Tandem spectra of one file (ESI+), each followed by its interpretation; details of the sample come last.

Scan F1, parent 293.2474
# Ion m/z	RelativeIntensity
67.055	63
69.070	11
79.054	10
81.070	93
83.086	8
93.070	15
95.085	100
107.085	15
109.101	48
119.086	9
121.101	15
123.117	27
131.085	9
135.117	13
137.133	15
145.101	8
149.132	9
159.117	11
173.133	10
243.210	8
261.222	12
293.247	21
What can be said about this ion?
A weak lead: FA 18:3 methyl ester, C19H32O2, [M+H]+. Elutes at 507 s.
Peaks: 293.247: C19H33O2+ precursor; 261.222: C18H29O+; 243.210: C18H27+; 159.117: C12H15+; 149.132: C11H17+; 145.101: C11H13+; 137.133: C10H17+; 131.085: C10H11+; 123.117: C9H15+; 119.086: C9H11+; 109.101: C8H13+; 107.085: C8H11+; 95.085: C7H11+; 93.070: C7H9+; 83.086: C6H11+; 81.070: C6H9+; 79.054: C6H7+; 69.070: C5H9+; 67.055: C5H7+

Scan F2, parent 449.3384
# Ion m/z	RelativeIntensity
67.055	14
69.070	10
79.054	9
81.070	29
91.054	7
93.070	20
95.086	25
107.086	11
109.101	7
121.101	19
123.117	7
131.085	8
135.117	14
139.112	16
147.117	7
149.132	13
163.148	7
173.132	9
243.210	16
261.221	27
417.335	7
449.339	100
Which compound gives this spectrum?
Tentative composition C29H46NaO2+. Another ion of the same compound would help confirm this. Elutes at 512 s.
Peaks: 449.339: C29H46NaO2+ precursor; 261.221: C18H29O+; 243.210: C18H27+; 173.132: C13H17+; 163.148: C12H19+; 149.132: C11H17+; 139.112: C9H15O+; 131.085: C10H11+; 123.117: C9H15+; 109.101: C8H13+; 107.086: C8H11+; 95.086: C7H11+; 93.070: C7H9+; 91.054: C7H7+; 81.070: C6H9+; 79.054: C6H7+; 69.070: C5H9+; 67.055: C5H7+

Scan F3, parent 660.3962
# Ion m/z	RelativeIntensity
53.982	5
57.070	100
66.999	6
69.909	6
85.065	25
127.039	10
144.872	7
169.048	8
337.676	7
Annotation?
Fragments with one fitting formula: 127.039 C6H7O3+, 85.065 C5H9O+, 57.070 C4H9+. Elutes at 514 s.

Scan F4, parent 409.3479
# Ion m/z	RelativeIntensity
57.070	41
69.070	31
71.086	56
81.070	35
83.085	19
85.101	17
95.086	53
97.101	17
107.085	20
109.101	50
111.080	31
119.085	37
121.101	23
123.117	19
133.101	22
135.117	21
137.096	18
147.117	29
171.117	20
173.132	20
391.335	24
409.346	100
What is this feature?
Tentative composition C29H45O+. A better scan would help confirm this. Elutes at 516 s.
Possible structures (probability): Messagenin, CC(=O)C1CCC2(CO)CCC3(C)C(CCC4C5(C)CCC(O)C(C)(C)C5CCC43C)C12 as [M+H-2H2O]+: 11%; CC1CCC2(C=O)CCC3(C)C(=CCC4C5(C)CCC(O)C(C)(C)C5CCC43C)C2C1 as [M+H-H2O]+: 5%; CC1(C)CCC2(O)C(O)CC3(C)C(=CCC4C5(C)CCC(O)C(C)(C)C5CCC43C)C2C1 as [M+H-2H2O]+: 4%; something else: 80%
Peaks: 409.346: C29H45O+ precursor; 391.335: C29H43+; 173.132: C13H17+; 171.117: C13H15+; 137.096: C9H13O+; 123.117: C9H15+; 119.085: C9H11+; 111.080: C7H11O+; 109.101: C8H13+; 107.085: C8H11+; 97.101: C7H13+; 95.086: C7H11+; 85.101: C6H13+; 83.085: C6H11+; 81.070: C6H9+; 71.086: C5H11+; 69.070: C5H9+; 57.070: C4H9+

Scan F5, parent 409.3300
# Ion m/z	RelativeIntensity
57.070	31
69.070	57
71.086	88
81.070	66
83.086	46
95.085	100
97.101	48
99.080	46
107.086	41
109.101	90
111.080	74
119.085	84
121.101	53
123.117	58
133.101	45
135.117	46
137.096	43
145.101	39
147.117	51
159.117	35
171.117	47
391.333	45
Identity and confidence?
Ion formula C25H45O4+; adduct and structure open. A better scan would help confirm this. Elutes at 516 s.
Peaks: 171.117: C13H15+; 159.117: C12H15+; 145.101: C11H13+; 137.096: C9H13O+; 123.117: C9H15+; 119.085: C9H11+; 111.080: C7H11O+; 109.101: C8H13+; 107.086: C8H11+; 99.080: C6H11O+; 97.101: C7H13+; 95.085: C7H11+; 83.086: C6H11+; 81.070: C6H9+; 71.086: C5H11+; 69.070: C5H9+; 57.070: C4H9+

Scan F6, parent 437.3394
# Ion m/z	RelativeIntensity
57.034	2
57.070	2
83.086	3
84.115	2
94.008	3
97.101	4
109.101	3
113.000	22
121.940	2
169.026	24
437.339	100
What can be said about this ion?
Tentative composition C30H45O2+. A better scan would help confirm this. Elutes at 521 s.

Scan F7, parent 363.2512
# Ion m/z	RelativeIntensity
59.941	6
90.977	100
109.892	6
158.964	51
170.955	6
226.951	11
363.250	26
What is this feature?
Ion formula C20H36NaO4+; adduct and structure open. Much of the strong signal is not assigned to this ion. Elutes at 522 s.

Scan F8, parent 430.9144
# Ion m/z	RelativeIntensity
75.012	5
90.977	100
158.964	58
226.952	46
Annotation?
Reads as salt cluster ion (C6H6O12Na7+). Elutes at 523 s.

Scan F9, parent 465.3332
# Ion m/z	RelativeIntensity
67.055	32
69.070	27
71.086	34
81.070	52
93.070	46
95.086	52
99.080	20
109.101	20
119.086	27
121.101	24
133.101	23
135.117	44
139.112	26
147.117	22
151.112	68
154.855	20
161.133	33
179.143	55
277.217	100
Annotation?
Fragments with one fitting formula: 161.133 C12H17+, 151.112 C10H15O+, 119.086 C9H11+, 109.101 C8H13+, 99.080 C6H11O+, 95.086 C7H11+, 93.070 C7H9+, 81.070 C6H9+, 71.086 C5H11+, 69.070 C5H9+, 67.055 C5H7+. Elutes at 523 s.

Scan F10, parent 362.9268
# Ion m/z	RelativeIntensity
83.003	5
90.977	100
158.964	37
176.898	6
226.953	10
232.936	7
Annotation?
Reads as salt cluster ion (C5H5O10Na6+). Elutes at 524 s.

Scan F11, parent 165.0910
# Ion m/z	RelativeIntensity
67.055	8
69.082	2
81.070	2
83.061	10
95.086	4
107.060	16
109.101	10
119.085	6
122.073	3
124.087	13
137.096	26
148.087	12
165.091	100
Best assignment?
C10H13O2+; most likely C10H12O2 as [M+H]+. No structure assigned. Elutes at 529 s.
Possible structures for C10H12O2 [M+H]+ (probability): Duroquinone, CC1=C(C)C(=O)C(C)=C(C)C1=O: 37%; CC1=C2CCC(C)C=C2OC1=O: 4%; something else: 59%
Peaks: 165.091: C10H13O2+ precursor; 137.096: C9H13O+; 122.073: C8H10O+•; 119.085: C9H11+; 109.101: C8H13+; 95.086: C7H11+; 81.070: C6H9+; 67.055: C5H7+

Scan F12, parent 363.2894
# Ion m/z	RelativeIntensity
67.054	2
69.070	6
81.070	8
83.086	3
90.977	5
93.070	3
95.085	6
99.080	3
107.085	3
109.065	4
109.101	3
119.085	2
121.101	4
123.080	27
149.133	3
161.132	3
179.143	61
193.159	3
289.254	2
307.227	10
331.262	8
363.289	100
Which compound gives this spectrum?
[M+H]+ of C23H38O3; a weak lead is methyl 11-(3,4-dimethyl-5-pentylfuran-2-yl)undec-10-enoate, CCCCCc1oc(C=CCCCCCCCCC(=O)OC)c(C)c1C or something close to it. Class: Fatty Acyls. Elutes at 536 s.
Possible structures for C23H38O3 [M+H]+ (probability): methyl 11-(3,4-dimethyl-5-pentylfuran-2-yl)undec-10-enoate, CCCCCc1oc(C=CCCCCCCCCC(=O)OC)c(C)c1C: 56%; something else: 44%
Peaks: 363.289: C23H39O3+ precursor; 331.262: C22H35O2+; 307.227: C19H31O3+; 193.159: C13H21O+; 179.143: C12H19O+; 161.132: C12H17+; 149.133: C11H17+; 123.080: C8H11O+; 119.085: C9H11+; 109.101: C8H13+; 109.065: C7H9O+; 107.085: C8H11+; 99.080: C6H11O+; 95.085: C7H11+; 93.070: C7H9+; 83.086: C6H11+; 81.070: C6H9+; 69.070: C5H9+

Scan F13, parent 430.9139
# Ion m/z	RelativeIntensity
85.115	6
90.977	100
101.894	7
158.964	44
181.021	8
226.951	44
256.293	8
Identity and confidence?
Reads as salt cluster ion (C6H6O12Na7+). Elutes at 546 s.

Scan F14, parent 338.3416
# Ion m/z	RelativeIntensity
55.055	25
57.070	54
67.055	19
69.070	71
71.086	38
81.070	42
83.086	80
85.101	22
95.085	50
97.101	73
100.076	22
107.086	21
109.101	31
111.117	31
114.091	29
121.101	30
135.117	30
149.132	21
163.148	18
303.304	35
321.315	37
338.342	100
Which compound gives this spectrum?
C22H44NO+; most likely C22H43NO as [M+H]+. No structure assigned. Class: Fatty Acyls. Elutes at 547 s.
Peaks: 338.342: C22H44NO+ precursor; 321.315: C22H41O+; 303.304: C22H39+; 163.148: C12H19+; 149.132: C11H17+; 114.091: C6H12NO+; 111.117: C8H15+; 109.101: C8H13+; 107.086: C8H11+; 100.076: C5H10NO+; 97.101: C7H13+; 95.085: C7H11+; 85.101: C6H13+; 83.086: C6H11+; 81.070: C6H9+; 71.086: C5H11+; 69.070: C5H9+; 67.055: C5H7+; 57.070: C4H9+; 55.055: C4H7+

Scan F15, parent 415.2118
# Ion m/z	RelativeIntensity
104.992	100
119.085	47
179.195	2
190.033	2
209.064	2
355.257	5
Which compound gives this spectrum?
Tentative composition C24H31O6+. A better scan would help confirm this. Elutes at 553 s.

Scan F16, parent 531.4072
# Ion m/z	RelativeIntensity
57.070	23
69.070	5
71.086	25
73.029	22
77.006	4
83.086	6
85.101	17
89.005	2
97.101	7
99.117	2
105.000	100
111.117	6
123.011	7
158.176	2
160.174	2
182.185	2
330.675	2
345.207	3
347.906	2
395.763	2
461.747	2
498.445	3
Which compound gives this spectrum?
Likely CCCCCCCCCCCCOC(=O)CCSCCC(=O)OCCCCCCC(O)CCCCC or a close isomer (C30H58O5S, [M+H]+). Class: Carboxylic acids and derivatives. Elutes at 586 s.
Possible structures for C30H58O5S [M+H]+ (probability): Didodecyl 3,3'-sulphinylbispropionate, CCCCCCCCCCCCOC(=O)CC[S+]([O-])CCC(=O)OCCCCCCCCCCCC: 30%; CCCCCCCCCCCCOC(=O)CCSCCC(=O)OCCCCCCC(O)CCCCC: 5%; CCCCCCCCCCCCOC(=O)CCSCC(O)C(=O)OCCCCCCCCCCCC: 4%; CC(C)CCCCCCCCCOC(=O)CC[S+]([O-])CCC(=O)OCCCCCCCCCC(C)C (in silico): 3%; CCCCCCCCCCCCOC(=O)CCSCCC(=O)OCCCCCCCCCCCCO (in silico): 3%; something else: 55%
Peaks: 123.011: C3H7O3S+; 111.117: C8H15+; 105.000: C3H5O2S+; 97.101: C7H13+; 85.101: C6H13+; 83.086: C6H11+; 77.006: C2H5OS+; 73.029: C3H5O2+; 71.086: C5H11+; 69.070: C5H9+; 57.070: C4H9+

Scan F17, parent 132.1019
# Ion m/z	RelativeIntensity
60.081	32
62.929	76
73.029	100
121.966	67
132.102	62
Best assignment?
C6H14NO2+; most likely C6H14NO2 as [M]+. No structure assigned. Elutes at 613 s.

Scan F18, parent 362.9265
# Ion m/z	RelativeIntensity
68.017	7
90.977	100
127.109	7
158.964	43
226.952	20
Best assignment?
Likely inorganic or metal-containing ion. Elutes at 619 s.

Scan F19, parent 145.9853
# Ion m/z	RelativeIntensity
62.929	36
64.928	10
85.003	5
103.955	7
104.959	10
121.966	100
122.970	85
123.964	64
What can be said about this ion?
Likely inorganic or metal-containing ion. Elutes at 647 s.

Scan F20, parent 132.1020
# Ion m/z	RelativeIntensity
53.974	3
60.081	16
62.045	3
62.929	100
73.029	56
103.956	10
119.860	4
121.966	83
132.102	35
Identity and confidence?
C6H14NO2+; most likely C6H14NO2 as [M]+. No structure assigned. Much of the strong signal is not assigned to this ion. Elutes at 654 s.

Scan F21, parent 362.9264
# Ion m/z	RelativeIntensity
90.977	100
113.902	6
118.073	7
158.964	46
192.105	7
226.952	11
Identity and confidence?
Reads as salt cluster ion (C5H5O10Na6+). Elutes at 664 s.

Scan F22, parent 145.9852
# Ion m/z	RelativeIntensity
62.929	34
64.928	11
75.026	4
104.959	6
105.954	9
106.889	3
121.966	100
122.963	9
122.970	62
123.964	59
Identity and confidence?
Likely inorganic or metal-containing ion. Elutes at 673 s.

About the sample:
Source given for the study: environmental samples
Instrument: Q Exactive
Method: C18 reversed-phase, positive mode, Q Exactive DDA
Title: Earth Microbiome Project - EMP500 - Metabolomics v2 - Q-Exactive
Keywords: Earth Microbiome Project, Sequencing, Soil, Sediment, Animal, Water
